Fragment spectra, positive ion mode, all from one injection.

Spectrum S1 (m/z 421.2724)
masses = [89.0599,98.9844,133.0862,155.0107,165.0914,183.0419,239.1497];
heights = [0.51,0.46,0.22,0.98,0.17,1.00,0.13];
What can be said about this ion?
Low-mass fragments fit 133.0862 C6H13O3+, 89.0599 C4H9O2+. Often a marker: 133.0862 (polyethylene glycol unit), 89.0599 (polyethylene glycol unit); isomers are possible. Tentative formulas, best first: C21H42O6P+ (score 0.39, explains 94%). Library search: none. Retention 445 s.

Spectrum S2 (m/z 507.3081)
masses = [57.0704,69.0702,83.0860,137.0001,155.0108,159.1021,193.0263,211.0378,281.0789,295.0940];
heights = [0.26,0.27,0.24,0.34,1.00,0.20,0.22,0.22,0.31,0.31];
assignment = ["C4H9+","C5H9+","C6H11+","C3H6O4P+","C3H8O5P+","C8H15O3+","C6H10O5P+","C6H12O6P+","C10H18O7P+","C11H20O7P+"]
Best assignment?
Best ion formula, uncertain: C25H48O8P+. Likely class: Glycerophospholipids. Retention 441 s.

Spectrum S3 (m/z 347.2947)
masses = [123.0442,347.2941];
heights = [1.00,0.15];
assignment = ["C7H7O2+","C23H39O2+ (precursor)"]
What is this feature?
Best ion formula, uncertain: C23H39O2+. Retention 428 s.
Possible structures for C23H38O2 [M+H]+ (probability): 0.22 hexadecyl benzoate, CCCCCCCCCCCCCCCCOC(=O)c1ccccc1; 0.05 hexadecan-2-yl benzoate, CCCCCCCCCCCCCCC(C)OC(=O)c1ccccc1; 0.73 other

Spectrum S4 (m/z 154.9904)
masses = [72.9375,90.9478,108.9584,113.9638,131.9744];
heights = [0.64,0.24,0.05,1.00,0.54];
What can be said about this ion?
Likely inorganic or metal-containing ion. Retention 429 s.

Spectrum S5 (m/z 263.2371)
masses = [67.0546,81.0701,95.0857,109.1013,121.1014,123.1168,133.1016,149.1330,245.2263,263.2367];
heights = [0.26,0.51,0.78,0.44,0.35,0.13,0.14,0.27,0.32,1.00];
assignment = ["C5H7+ (C13H24O lost)","C6H9+ (C12H22O lost)","C7H11+ (C11H20O lost)","C8H13+ (C10H18O lost)","C9H13+ (C9H18O lost)","C9H15+ (C9H16O lost)","C10H13+ (C8H18O lost)","C11H17+ (C7H14O lost)","C18H29+ (H2O lost)","C18H31O+ (precursor)"]
What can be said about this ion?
Composition C18H31O+; not identified further. Likely class: Fatty Acyls. Retention 445 s.

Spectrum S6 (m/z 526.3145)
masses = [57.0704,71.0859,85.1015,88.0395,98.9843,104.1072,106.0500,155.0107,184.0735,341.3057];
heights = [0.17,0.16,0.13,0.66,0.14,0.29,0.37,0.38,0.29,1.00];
assignment = ["C4H9+","C5H11+","C6H13+","C3H6NO2+","H4O4P+","C5H14NO+","C3H8NO3+","C3H8O5P+","C5H15NO4P+","C21H41O3+ (C3H8NO6P lost)"]
What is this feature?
A weak lead: LPS 18:0, C24H48NO9P, [M+H]+. Retention 432 s.

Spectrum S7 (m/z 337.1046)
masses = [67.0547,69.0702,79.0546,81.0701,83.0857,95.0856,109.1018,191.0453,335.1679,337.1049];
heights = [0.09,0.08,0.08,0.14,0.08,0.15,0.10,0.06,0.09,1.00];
assignment = ["C5H7+","C5H9+","C6H7+","C6H9+","C6H11+","C7H11+","C8H13+","","","C18H18NaO5+ (precursor)"]
Annotation?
Best ion formula, uncertain: C18H18NaO5+. Retention 426 s.

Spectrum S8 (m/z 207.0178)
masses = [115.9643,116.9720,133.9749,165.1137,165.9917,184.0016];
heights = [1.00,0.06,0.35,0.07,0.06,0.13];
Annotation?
Likely inorganic or metal-containing ion. This scan alone may not settle the call. Retention 437 s.

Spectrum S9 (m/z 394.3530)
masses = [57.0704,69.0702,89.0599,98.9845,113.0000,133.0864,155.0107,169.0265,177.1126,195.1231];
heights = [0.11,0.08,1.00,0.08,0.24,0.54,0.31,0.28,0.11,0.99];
assignment = ["C4H9+","C5H9+","","","","","","","","C8H19O5+ (C13H29N lost)"]
Which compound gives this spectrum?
Best ion formula, uncertain: C21H48NO5+. Likely class: Organooxygen compounds. Retention 444 s.
Possible structures for C21H44O5 [M+NH4]+ (probability): 0.27 2-[2-[2-(2-tridecoxyethoxy)ethoxy]ethoxy]ethanol, CCCCCCCCCCCCCOCCOCCOCCOCCO; 0.04 2-[2-[2-(2-tridecan-7-yloxyethoxy)ethoxy]ethoxy]ethanol, CCCCCCC(CCCCCC)OCCOCCOCCOCCO; 0.04 CCCCCCCCCCCC(C)OCCOCCOCCOCCO (in silico); 0.65 other

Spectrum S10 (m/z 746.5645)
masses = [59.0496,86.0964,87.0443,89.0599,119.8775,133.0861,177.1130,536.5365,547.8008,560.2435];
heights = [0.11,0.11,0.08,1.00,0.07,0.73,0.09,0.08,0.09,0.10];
assignment = ["C3H7O+","","C4H7O2+","C4H9O2+","","C6H13O3+","C8H17O4+","","",""]
Annotation?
C37H80NO13+; most likely C37H76O13 as [M+NH4]+. No structure assigned. Likely class: Organooxygen compounds. Retention 434 s.
Possible structures for C37H76O13 [M+NH4]+ (probability): 0.46 CCCCCCCCCCCCCOCCOCCOCCOCCOCCOCCOCCOCCOCCOCCOCCOCCO; 0.04 CC(C)CCCCCCCCCCOCCOCCOCCOCCOCCOCCOCCOCCOCCOCCOCCOCCO; 0.50 other

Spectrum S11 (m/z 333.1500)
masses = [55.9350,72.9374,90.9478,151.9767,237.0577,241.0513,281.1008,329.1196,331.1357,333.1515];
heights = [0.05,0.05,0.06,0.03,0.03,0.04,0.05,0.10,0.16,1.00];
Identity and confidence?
Probably not a sample metabolite as such: iron adduct ion, FeC18H29O2+. Retention 447 s.

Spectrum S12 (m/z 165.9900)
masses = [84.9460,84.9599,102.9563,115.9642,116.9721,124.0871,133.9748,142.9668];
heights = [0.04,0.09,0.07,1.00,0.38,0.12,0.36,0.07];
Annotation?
Likely inorganic or metal-containing ion. Retention 446 s.

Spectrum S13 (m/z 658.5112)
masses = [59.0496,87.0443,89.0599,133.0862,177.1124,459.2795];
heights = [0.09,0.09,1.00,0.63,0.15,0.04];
assignment = ["C3H7O+","C4H7O2+","C4H9O2+","C6H13O3+","C8H17O4+","C20H43O11+ (C13H29N lost)"]
What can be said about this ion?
C33H72NO11+; most likely C33H68O11 as [M+NH4]+. No structure assigned. Likely class: Organooxygen compounds. Retention 436 s.
Possible structures for C33H68O11 [M+NH4]+ (probability): 0.23 C13-Alcohol-10-ethoxylate, CCCCCCCCCCCCCOCCOCCOCCOCCOCCOCCOCCOCCOCCOCCO; 0.20 CCCCCCCCCCCC(C)OCCOCCOCCOCCOCCOCCOCCOCCOCCOCCO; 0.05 CC(C)CCCCCCCCCCOCCOCCOCCOCCOCCOCCOCCOCCOCCOCCO; 0.52 other

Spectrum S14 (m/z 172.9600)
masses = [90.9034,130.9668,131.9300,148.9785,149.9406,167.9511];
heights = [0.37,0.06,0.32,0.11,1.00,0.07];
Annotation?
Likely inorganic or metal-containing ion. Retention 430 s.

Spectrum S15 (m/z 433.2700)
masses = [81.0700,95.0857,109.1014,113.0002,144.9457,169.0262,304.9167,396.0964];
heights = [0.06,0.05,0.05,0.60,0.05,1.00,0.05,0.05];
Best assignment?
Low-mass fragments fit 81.0700 C6H9+. Tentative formulas, best first: C22H42O6P+ (score 0.15, explains 79%). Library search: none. Retention 445 s.

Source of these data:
Source: Mus musculus
Acquired on: Q Exactive
This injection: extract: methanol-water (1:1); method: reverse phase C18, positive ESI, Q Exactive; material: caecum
Study: ABX 3D Mouse Plates 1-16
Tags: 3DMouse
Accession: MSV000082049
